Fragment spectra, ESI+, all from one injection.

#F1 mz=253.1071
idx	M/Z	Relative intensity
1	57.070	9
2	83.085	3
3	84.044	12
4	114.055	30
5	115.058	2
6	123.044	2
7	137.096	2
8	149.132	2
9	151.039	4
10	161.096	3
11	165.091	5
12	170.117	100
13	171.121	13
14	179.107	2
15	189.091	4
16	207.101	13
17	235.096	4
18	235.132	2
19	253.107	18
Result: Tentative composition C13H17O5+. This spectrum alone may not be enough to confirm it. Some main peaks are unassigned, so the spectrum may be mixed. Observed at 13.4 min.

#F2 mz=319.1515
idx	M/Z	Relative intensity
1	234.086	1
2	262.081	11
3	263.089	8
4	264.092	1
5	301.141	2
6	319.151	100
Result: Likely formula C16H24O5 ([M+Na]+, ion C16H24NaO5+). (p = 0.80). Observed at 12.1 min.
Peak assignments: 319.151 C16H24NaO5+ precursor; 301.141 C16H22NaO4+ loss of H2O; 263.089 C12H16NaO5+ loss of C4H8; 262.081 C12H15NaO5+•

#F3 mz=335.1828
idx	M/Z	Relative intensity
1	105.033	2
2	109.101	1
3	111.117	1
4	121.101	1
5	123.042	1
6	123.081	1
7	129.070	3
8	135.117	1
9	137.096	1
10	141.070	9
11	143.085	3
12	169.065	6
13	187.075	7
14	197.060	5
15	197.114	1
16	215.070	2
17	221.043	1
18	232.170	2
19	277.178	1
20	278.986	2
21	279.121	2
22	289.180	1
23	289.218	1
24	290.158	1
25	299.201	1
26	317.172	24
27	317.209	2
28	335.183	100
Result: Tentative composition C17H28NaO5+. (p = 0.80). Observed at 15.1 min.
Peak assignments: 335.183 C17H28NaO5+ precursor; 317.172 C17H26NaO4+ loss of H2O; 279.121 C13H20NaO5+ loss of C4H8; 197.114 C9H18NaO3+ loss of C8H10O2; 169.065 C12H9O+ loss of C5H19NaO4; 143.085 C11H11+ loss of C6H17NaO5; 141.070 C11H9+ loss of C6H19NaO5; 129.070 C10H9+; 123.081 C8H11O+; 123.042 C5H8NaO2+; 121.101 C9H13+; 109.101 C8H13+; 105.033 C7H5O+

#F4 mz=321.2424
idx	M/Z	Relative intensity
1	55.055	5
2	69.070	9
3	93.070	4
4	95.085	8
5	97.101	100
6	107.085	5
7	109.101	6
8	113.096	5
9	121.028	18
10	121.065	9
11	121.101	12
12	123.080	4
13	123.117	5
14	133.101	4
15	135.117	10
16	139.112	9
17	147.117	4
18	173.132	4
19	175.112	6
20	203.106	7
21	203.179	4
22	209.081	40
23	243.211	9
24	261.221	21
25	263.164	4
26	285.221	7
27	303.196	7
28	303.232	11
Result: Likely formula C20H32O3 ([M+H]+, ion C20H33O3+). (p = 0.71). Observed at 14.2 min.
Peak assignments: 303.232 C20H31O2+ loss of H2O; 285.221 C20H29O+ loss of 2 H2O; 263.164 C16H23O3+ loss of C4H10; 261.221 C18H29O+ loss of C2H4O2; 243.211 C18H27+ loss of C2H6O3; 175.112 C12H15O+ loss of C8H18O2; 173.132 C13H17+ loss of C7H16O3; 139.112 C9H15O+ loss of C11H18O2; 135.117 C10H15+ loss of C10H18O3; 123.117 C9H15+ loss of C11H18O3; 121.101 C9H13+; 121.065 C8H9O+; 121.028 C7H5O2+; 113.096 C7H13O+; 109.101 C8H13+; 107.085 C8H11+; 97.101 C7H13+; 95.085 C7H11+; 69.070 C5H9+; 55.055 C4H7+

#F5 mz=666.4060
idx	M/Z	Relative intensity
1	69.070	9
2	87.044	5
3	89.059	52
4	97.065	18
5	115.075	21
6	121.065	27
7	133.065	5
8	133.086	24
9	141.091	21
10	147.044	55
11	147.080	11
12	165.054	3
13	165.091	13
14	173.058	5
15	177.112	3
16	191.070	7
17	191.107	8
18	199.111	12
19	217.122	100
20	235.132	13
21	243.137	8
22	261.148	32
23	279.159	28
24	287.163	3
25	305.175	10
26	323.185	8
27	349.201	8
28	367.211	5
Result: Tentative composition C32H60NO13+. (p = 0.51). Observed at 12.7 min.
Peak assignments: 349.201 C20H29O5+; 323.185 C18H27O5+; 305.175 C18H25O4+; 279.159 C16H23O4+; 261.148 C16H21O3+; 243.137 C16H19O2+; 235.132 C14H19O3+; 217.122 C14H17O2+; 199.111 C14H15O+; 191.107 C12H15O2+; 191.070 C11H11O3+; 165.091 C10H13O2+; 147.080 C10H11O+; 147.044 C9H7O2+; 141.091 C8H13O2+; 133.086 C6H13O3+; 133.065 C9H9O+; 121.065 C8H9O+; 115.075 C6H11O2+; 97.065 C6H9O+; 89.059 C4H9O2+; 87.044 C4H7O2+; 69.070 C5H9+

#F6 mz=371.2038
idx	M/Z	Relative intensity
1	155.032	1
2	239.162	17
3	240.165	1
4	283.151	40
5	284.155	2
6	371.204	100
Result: Likely formula C17H32O7 ([M+Na]+, ion C17H32NaO7+). (p = 0.80). Observed at 13.3 min.
Peak assignments: 371.204 C17H32NaO7+ precursor; 283.151 C13H24NaO5+ loss of C4H8O2; 239.162 C12H24NaO3+ loss of C5H8O4

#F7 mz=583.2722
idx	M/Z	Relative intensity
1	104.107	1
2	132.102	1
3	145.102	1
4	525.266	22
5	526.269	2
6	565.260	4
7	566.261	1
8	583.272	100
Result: Likely formula C27H44O12 ([M+Na]+, ion C27H44NaO12+). Another ion of the same compound would help confirm this. (p = 0.89). Observed at 11.8 min.
Peak assignments: 583.272 C27H44NaO12+ precursor; 565.260 C27H42NaO11+ loss of H2O; 525.266 C25H42NaO10+ loss of C2H2O2

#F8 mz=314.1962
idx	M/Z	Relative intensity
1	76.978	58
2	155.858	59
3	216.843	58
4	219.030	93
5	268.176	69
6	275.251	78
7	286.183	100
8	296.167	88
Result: Tentative composition C16H28NO5+. Another ion of the same compound would help confirm this. Observed at 12.1 min.

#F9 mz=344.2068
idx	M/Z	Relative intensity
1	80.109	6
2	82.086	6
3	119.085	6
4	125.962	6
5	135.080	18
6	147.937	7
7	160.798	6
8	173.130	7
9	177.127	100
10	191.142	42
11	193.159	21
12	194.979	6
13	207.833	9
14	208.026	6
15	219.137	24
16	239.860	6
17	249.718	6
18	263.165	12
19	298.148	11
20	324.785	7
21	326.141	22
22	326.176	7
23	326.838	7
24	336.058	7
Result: Tentative composition C17H30NO6+. (p = 0.81). Observed at 12.9 min.
Peak assignments: 263.165 C16H23O3+ loss of CH7NO3; 219.137 C14H19O2+ loss of C3H11NO4; 193.159 C13H21O+ loss of C4H9NO5; 191.142 C13H19O+ loss of C4H11NO5; 177.127 C12H17O+ loss of C5H13NO5; 135.080 C9H11O+; 119.085 C9H11+

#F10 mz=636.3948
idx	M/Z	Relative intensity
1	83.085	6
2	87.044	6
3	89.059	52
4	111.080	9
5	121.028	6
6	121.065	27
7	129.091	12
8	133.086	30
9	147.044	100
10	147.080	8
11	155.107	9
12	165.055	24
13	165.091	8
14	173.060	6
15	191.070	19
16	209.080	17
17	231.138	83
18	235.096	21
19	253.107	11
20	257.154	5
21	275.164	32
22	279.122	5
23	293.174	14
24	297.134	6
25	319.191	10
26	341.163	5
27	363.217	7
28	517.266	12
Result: By mass alone: 155.107 C9H15O2+, 133.086 C6H13O3+, 129.091 C7H13O2+, 121.065 C8H9O+, 111.080 C7H11O+, 89.059 C4H9O2+, 87.044 C4H7O2+, 83.085 C6H11+. Observed at 13.3 min.

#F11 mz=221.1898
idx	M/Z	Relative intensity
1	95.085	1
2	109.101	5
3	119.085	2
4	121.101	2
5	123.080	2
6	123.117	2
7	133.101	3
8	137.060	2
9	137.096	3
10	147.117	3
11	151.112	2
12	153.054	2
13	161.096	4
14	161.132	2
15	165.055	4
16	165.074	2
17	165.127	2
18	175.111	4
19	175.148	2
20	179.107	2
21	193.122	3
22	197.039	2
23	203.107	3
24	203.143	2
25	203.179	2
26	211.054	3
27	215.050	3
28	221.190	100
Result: [M+H]+ of C15H24O; best candidate, uncertain: b-Caryophyllene oxide, C=C1CCC2OC2(C)CCC2C1CC2(C)C. Observed at 15.8 min.

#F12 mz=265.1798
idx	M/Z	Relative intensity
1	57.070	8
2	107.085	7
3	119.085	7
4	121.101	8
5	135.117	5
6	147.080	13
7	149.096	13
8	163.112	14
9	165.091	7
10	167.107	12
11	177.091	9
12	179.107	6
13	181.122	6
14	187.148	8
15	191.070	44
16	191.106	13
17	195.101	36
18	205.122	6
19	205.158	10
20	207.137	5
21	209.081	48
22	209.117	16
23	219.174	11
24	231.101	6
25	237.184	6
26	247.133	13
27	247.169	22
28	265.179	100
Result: The ion is C16H25O3+. (p = 0.99). Observed at 13.3 min.
Peak assignments: 265.179 C16H25O3+ precursor; 247.169 C16H23O2+ loss of H2O; 237.184 C15H25O2+ loss of CO; 219.174 C15H23O+ loss of CH2O2; 209.117 C12H17O3+ loss of C4H8; 207.137 C13H19O2+ loss of C3H6O; 205.158 C14H21O+ loss of C2H4O2; 205.122 C13H17O2+ loss of C3H8O; 195.101 C11H15O3+ loss of C5H10; 191.106 C12H15O2+ loss of C4H10O; 187.148 C14H19+ loss of C2H6O3; 181.122 C11H17O2+ loss of C5H8O; 179.107 C11H15O2+ loss of C5H10O; 177.091 C11H13O2+ loss of C5H12O; 167.107 C10H15O2+ loss of C6H10O; 165.091 C10H13O2+ loss of C6H12O; 163.112 C11H15O+ loss of C5H10O2; 149.096 C10H13O+ loss of C6H12O2; 147.080 C10H11O+ loss of C6H14O2; 135.117 C10H15+ loss of C6H10O3; 121.101 C9H13+ loss of C7H12O3; 119.085 C9H11+ loss of C7H14O3; 107.085 C8H11+ loss of C8H14O3; 57.070 C4H9+

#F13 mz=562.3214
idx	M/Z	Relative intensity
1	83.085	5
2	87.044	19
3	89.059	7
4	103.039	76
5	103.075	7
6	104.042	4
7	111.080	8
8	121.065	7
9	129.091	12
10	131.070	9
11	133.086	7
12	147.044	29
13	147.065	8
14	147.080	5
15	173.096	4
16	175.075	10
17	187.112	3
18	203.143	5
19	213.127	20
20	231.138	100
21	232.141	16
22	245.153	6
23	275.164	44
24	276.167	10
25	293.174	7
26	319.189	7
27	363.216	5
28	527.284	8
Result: Likely formula C27H44O11 ([M+NH4]+, ion C27H48NO11+). (p = 0.85). Observed at 13.2 min.
Peak assignments: 527.284 C27H43O10+ loss of H2O + NH3; 293.174 C17H25O4+; 275.164 C17H23O3+; 245.153 C16H21O2+; 231.138 C15H19O2+; 213.127 C15H17O+; 203.143 C14H19O+; 175.075 C11H11O2+; 173.096 C12H13O+; 147.080 C10H11O+; 147.065 C6H11O4+; 147.044 C9H7O2+; 133.086 C6H13O3+; 131.070 C6H11O3+; 129.091 C7H13O2+; 121.065 C8H9O+; 111.080 C7H11O+; 103.075 C5H11O2+; 103.039 C4H7O3+; 89.059 C4H9O2+; 87.044 C4H7O2+; 83.085 C6H11+

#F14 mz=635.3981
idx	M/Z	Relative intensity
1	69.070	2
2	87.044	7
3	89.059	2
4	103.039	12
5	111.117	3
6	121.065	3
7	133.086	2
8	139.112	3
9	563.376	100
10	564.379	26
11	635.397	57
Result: Tentative composition C30H60NaO12+. Another ion of the same compound would help confirm this. (p = 0.63). Observed at 15.5 min.
Peak assignments: 635.397 C30H60NaO12+ precursor; 563.376 C27H56NaO10+ loss of C3H4O2; 103.039 C4H7O3+; 87.044 C4H7O2+

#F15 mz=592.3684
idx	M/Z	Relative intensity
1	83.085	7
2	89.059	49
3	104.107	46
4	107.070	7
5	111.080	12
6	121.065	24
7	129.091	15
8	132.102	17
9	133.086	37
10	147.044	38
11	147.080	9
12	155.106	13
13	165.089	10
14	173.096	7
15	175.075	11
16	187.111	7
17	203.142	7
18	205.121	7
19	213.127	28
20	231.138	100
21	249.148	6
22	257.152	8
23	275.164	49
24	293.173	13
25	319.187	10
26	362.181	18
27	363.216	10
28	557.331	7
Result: Tentative composition C29H54NO11+. (p = 0.82). Observed at 13.1 min.
Peak assignments: 557.331 C29H49O10+ loss of H2O + NH3; 362.181 C16H28NO8+; 275.164 C17H23O3+; 257.152 C17H21O2+; 249.148 C15H21O3+; 231.138 C15H19O2+; 213.127 C15H17O+; 205.121 C13H17O2+; 187.111 C13H15O+; 175.075 C11H11O2+; 173.096 C12H13O+; 155.106 C9H15O2+; 147.080 C10H11O+; 147.044 C9H7O2+; 133.086 C6H13O3+; 129.091 C7H13O2+; 121.065 C8H9O+; 111.080 C7H11O+; 107.070 C4H11O3+; 89.059 C4H9O2+; 83.085 C6H11+

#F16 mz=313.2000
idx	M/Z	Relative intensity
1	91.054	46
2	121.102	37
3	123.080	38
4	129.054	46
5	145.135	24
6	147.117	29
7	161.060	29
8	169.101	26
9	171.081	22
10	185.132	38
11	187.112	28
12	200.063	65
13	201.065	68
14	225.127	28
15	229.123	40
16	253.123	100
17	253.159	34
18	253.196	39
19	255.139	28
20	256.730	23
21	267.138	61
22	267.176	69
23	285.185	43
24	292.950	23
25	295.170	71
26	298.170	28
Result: By mass alone: 169.101 C13H13+, 129.054 C6H9O3+, 123.080 C8H11O+, 91.054 C7H7+. Observed at 14.0 min.

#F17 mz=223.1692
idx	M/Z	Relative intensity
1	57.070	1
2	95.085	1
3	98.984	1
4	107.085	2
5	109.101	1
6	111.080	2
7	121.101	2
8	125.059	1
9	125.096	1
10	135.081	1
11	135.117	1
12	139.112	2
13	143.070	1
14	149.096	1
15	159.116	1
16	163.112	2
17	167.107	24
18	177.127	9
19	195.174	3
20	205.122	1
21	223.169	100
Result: Likely formula C14H22O2 ([M+H]+, ion C14H23O2+). (p = 0.75). Observed at 15.7 min.
Peak assignments: 223.169 C14H23O2+ precursor; 195.174 C13H23O+ loss of CO; 177.127 C12H17O+ loss of C2H6O; 167.107 C10H15O2+ loss of C4H8; 163.112 C11H15O+ loss of C3H8O; 149.096 C10H13O+ loss of C4H10O; 139.112 C9H15O+ loss of C5H8O; 121.101 C9H13+ loss of C5H10O2; 111.080 C7H11O+ loss of C7H12O; 107.085 C8H11+ loss of C6H12O2

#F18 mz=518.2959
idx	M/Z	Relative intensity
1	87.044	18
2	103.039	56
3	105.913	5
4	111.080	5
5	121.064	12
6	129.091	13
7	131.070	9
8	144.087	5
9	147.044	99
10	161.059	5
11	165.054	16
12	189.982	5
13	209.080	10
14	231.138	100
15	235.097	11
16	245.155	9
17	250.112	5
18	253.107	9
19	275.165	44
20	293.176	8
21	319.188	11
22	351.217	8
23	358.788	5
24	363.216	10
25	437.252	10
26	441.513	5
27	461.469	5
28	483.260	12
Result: Likely formula C25H40O10 ([M+NH4]+, ion C25H44NO10+). (p = 0.86). Observed at 13.1 min.
Peak assignments: 437.252 C24H37O7+ loss of CH7NO3; 351.217 C20H31O5+ loss of C5H13NO5; 253.107 C13H17O5+; 231.138 C15H19O2+; 209.080 C11H13O4+; 189.982 CH4NO10+; 165.054 C9H9O3+; 161.059 C10H9O2+; 147.044 C9H7O2+; 131.070 C6H11O3+; 129.091 C7H13O2+; 121.064 C8H9O+; 111.080 C7H11O+; 103.039 C4H7O3+; 87.044 C4H7O2+

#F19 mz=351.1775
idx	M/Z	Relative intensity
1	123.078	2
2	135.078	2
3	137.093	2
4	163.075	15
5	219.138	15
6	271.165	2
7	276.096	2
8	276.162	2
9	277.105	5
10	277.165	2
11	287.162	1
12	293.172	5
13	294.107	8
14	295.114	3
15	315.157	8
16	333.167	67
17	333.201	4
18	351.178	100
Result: Tentative composition C17H28NaO6+. (p = 0.84). Observed at 11.8 min.
Peak assignments: 351.178 C17H28NaO6+ precursor; 333.167 C17H26NaO5+ loss of H2O; 295.114 C13H20NaO6+ loss of C4H8; 294.107 C13H19NaO6+•; 293.172 C15H26NaO4+ loss of C2H2O2; 277.105 C13H18NaO5+ loss of C4H10O; 219.138 C14H19O2+ loss of C3H9NaO4; 163.075 C10H11O2+ loss of C7H17NaO4

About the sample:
Sample origin: Ostreopsis
MS platform: LTQ Orbitrap Elite
Run details: material: culture supernatant; extract: PPL solid phase extraction at pH 8
Study: Non-targted LC-MS/MS of Ostreopsis exometabolome from culture PPL extracts and PLTX standard
